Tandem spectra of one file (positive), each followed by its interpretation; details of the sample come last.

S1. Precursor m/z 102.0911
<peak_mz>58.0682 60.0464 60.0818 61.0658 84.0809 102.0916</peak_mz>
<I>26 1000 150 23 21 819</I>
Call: Ion formula probably C5H12NO+. It comes off at 3.2 min.

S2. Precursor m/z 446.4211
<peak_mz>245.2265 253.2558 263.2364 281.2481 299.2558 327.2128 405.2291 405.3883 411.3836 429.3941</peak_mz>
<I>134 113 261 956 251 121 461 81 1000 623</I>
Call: Losses from the precursor: NH3 to 429.3941, H2O + NH3 to 411.3836. Fragments: 429.3941 C26H53O4+, 411.3836 C26H51O3+. Likely formula C26H52O4 ([M+NH4]+, ion C26H56NO4+). It comes off at 3.2 min.

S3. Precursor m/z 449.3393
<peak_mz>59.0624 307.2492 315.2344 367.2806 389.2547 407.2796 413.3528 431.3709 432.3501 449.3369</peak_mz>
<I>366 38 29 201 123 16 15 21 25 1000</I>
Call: Ion formula C26H45N2O4+; adduct and structure open. Another ion of the same compound would help confirm this. It comes off at 3.2 min.

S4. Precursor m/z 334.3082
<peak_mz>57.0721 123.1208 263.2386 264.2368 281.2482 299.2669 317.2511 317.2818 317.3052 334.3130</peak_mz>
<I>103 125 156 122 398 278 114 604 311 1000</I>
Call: Formula: undetermined. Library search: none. It comes off at 3.3 min.

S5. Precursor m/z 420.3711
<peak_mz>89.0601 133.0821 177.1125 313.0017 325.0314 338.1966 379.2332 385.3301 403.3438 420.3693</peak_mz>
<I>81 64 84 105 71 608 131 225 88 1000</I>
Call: Losses from the precursor: NH3 to 403.3438. By mass alone: 89.0601 C4H9O2+. Formula: undetermined. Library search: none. It comes off at 3.3 min.

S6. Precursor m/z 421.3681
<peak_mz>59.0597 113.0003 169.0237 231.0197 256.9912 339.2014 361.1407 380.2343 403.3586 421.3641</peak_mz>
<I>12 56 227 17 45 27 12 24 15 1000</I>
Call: Ion formula probably C25H50NaO3+. Another ion of the same compound would help confirm this. It comes off at 3.3 min.

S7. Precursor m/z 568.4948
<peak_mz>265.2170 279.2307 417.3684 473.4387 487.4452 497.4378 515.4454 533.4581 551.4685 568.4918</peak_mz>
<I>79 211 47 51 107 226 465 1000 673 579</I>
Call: Assigned ions: 551.4685 C34H63O5+, 533.4581 C34H61O4+, 515.4454 C34H59O3+. Ion formula probably C34H66NO5+. It comes off at 3.3 min.

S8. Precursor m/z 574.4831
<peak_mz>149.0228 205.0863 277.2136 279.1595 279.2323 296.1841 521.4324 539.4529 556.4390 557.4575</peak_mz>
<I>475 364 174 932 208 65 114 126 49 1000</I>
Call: Fragments: 557.4575 C36H61O4+, 279.1595 C16H23O4+. Ion formula probably C36H64NO4+. It comes off at 3.5 min.

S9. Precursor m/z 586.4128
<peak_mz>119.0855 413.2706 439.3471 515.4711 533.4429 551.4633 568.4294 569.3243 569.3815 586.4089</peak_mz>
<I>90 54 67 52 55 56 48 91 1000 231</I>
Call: Losses from the precursor: NH3 to 569.3815. By mass alone: 119.0855 C9H11+. Formula: undetermined. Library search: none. It comes off at 3.5 min.

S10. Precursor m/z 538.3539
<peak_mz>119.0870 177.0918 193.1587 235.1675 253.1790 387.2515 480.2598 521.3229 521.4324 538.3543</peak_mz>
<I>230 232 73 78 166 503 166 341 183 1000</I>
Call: Losses from the precursor: NH3 to 521.3229. Formula: undetermined. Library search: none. It comes off at 3.6 min.

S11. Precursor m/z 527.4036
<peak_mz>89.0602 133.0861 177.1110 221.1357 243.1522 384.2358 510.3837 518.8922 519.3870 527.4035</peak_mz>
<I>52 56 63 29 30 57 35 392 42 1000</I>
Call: By mass alone: 133.0861 C6H13O3+, 89.0602 C4H9O2+. Formula: undetermined. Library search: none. It comes off at 3.7 min.

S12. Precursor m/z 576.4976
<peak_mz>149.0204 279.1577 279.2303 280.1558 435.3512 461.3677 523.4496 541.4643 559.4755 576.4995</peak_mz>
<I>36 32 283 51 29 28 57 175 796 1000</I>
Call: Ion formula probably C36H66NO4+. This scan alone may not settle the call. It comes off at 3.7 min.

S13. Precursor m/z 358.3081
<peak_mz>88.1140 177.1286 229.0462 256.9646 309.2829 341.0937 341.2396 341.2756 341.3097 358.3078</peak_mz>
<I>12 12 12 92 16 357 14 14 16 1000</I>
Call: Ion formula probably C22H41NNaO+. Another ion of the same compound would help confirm this. It comes off at 3.8 min.

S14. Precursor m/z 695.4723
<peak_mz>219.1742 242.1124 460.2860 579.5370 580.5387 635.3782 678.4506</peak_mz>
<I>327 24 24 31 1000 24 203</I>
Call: Fragments: 678.4506 C40H60N3O6+, 219.1742 C15H23O+. Ion formula probably C40H63N4O6+. It comes off at 4.0 min.

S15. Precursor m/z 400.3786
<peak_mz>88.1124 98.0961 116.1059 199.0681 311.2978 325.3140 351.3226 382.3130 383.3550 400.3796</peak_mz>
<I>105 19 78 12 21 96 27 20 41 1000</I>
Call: By mass alone: 98.0961 C6H12N+, 88.1124 C5H14N+. Formula: undetermined. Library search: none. It comes off at 4.3 min.

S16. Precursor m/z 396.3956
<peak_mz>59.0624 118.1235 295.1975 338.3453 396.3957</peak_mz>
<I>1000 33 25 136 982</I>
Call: Ion formula probably C24H50N3O+. Another ion of the same compound would help confirm this. Much of the strong signal is not assigned to this ion. It comes off at 4.5 min.

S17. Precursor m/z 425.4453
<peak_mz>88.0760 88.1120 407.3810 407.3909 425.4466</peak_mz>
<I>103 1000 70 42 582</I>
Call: By mass alone: 88.1120 C5H14N+, 88.0760 C4H10NO+. Candidate ion formulas, none certain: C27H57N2O+ 0.19. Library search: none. It comes off at 4.5 min.

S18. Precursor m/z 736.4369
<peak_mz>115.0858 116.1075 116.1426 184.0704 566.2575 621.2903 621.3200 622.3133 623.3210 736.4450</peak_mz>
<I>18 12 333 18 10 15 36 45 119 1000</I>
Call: By mass alone: 116.1426 C7H18N+, 115.0858 C5H11N2O+. Formula: undetermined. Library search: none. It comes off at 4.7 min.

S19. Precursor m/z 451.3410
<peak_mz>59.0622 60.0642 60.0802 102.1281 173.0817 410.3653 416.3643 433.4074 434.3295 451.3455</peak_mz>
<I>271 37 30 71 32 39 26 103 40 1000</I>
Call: By mass alone: 102.1281 C6H16N+, 60.0802 C3H10N+. Formula: undetermined. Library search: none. It comes off at 4.9 min.

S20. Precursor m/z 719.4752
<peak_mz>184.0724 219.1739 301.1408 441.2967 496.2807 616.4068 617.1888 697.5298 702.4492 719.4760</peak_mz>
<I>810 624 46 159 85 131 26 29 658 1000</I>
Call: Candidate ion formulas, none certain: C42H63N4O6+ 0.22. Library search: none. It comes off at 5.2 min.

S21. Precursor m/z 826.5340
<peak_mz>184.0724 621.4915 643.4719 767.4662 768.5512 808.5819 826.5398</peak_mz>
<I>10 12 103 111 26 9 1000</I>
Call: Ion formula C46H78NNaO8P+; adduct and structure open. It comes off at 5.5 min.

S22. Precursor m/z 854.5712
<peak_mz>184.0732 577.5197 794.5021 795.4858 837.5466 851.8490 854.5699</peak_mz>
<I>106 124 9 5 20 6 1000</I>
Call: Main product ions: 837.5466 C43H82O13P+, 577.5197 C37H69O4+, 184.0732 C5H15NO4P+. Ion formula probably C43H85NO13P+. It comes off at 5.7 min.

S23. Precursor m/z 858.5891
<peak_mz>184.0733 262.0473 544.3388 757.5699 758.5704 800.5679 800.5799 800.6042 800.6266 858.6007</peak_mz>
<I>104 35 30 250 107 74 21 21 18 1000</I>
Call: Fragment formulas: 800.5799 C44H83NO9P+, 757.5699 C43H82O8P+, 544.3388 C28H51NO7P+, 262.0473 C9H13NO6P+, 184.0733 C5H15NO4P+. Ion formula probably C46H85NO11P+. It comes off at 5.8 min.

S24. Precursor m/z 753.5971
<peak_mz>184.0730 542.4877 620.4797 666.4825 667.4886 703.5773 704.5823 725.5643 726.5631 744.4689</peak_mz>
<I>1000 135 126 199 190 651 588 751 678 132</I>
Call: Losses from the precursor: C2H4 to 725.5643. Main product ions: 703.5773 C39H80N2O6P+, 666.4825 C38H69NO6P+, 620.4797 C37H67NO4P+, 184.0730 C5H15NO4P+. A weak lead: SM 38:4;O2, C43H81N2O6P, [M+H]+. It comes off at 5.8 min.

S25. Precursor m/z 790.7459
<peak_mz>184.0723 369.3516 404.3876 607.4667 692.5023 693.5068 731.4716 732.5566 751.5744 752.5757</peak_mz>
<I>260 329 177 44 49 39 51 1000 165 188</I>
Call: Ion formula probably C54H96NO2+. It comes off at 6.0 min.

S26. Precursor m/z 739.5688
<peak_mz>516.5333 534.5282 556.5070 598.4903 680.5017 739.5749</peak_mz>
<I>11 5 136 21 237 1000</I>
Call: Likely formula C40H81N2O6P ([M+Na]+, ion C40H81N2NaO6P+). Class: Sphingolipids. It comes off at 6.2 min.

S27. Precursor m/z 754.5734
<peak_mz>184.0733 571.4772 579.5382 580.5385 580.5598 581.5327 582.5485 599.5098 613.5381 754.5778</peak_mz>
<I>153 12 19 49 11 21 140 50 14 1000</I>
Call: Ion formula probably C43H81NO7P+. It comes off at 6.4 min.

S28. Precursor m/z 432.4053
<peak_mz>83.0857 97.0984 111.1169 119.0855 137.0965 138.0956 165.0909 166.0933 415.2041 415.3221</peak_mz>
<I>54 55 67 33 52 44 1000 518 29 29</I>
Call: By mass alone: 137.0965 C9H13O+, 111.1169 C8H15+, 83.0857 C6H11+. Formula: undetermined. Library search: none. It comes off at 6.6 min.

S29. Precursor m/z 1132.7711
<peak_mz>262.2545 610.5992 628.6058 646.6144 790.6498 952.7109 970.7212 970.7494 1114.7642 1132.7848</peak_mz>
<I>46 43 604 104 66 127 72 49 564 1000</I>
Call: Ion formula C60H110NO18+; adduct and structure open. Class: Sphingolipids. It comes off at 7.1 min.

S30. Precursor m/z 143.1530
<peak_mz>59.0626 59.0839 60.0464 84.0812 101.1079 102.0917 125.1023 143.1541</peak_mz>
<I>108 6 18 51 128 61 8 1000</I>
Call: Peaks explained: 101.1079 C5H13N2+, 84.0812 C5H10N+. Likely formula C8H18N2 ([M+H]+, ion C8H19N2+). It comes off at 7.4 min.

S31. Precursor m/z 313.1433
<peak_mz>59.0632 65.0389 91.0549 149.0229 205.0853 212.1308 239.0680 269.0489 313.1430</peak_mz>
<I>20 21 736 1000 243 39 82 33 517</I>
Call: Peaks explained: 149.0229 C8H5O3+, 91.0549 C7H7+. [M+H]+ of C19H20O4; probably Benzyl butyl phthalate, CCCCOC(=O)c1ccccc1C(=O)OCc1ccccc1 or a near isomer. Class: Benzene and substituted derivatives. It comes off at 7.5 min.
Ranked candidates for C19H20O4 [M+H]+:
- Benzyl butyl phthalate, CCCCOC(=O)c1ccccc1C(=O)OCc1ccccc1: 0.45
- not listed: 0.55

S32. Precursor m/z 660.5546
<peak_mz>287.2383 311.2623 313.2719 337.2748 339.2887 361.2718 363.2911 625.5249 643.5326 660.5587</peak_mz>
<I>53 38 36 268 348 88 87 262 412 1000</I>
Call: Ion formula C41H74NO5+; adduct and structure open. Class: Glycerolipids. This scan alone may not settle the call. It comes off at 7.5 min.

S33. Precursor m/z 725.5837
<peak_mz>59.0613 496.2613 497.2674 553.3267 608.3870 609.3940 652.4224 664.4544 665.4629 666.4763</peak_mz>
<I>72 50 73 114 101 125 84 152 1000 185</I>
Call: Ion formula probably C45H77N2O5+. Another ion of the same compound would help confirm this. It comes off at 7.5 min.

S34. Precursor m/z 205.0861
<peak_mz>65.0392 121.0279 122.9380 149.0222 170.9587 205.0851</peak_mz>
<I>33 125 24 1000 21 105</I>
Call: Losses from the precursor: C4H8 to 149.0222. Assigned ions: 149.0222 C8H5O3+, 121.0279 C7H5O2+. [M+H-H2O]+ of C12H14O4; probably Monobutyl phthalate, CCCCOC(=O)c1ccccc1C(=O)O or a near isomer. Class: Benzene and substituted derivatives. It comes off at 7.5 min.
Ranked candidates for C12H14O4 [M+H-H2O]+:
- Monobutyl phthalate, CCCCOC(=O)c1ccccc1C(=O)O: 0.39
- not listed: 0.61

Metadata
Organism: Homo sapiens
Material: plasma
Neuropathy: Neuropathy
Clinical group: Pre-diabetic
Method: reversed-phase LC-MS QTOF positive mode
Project: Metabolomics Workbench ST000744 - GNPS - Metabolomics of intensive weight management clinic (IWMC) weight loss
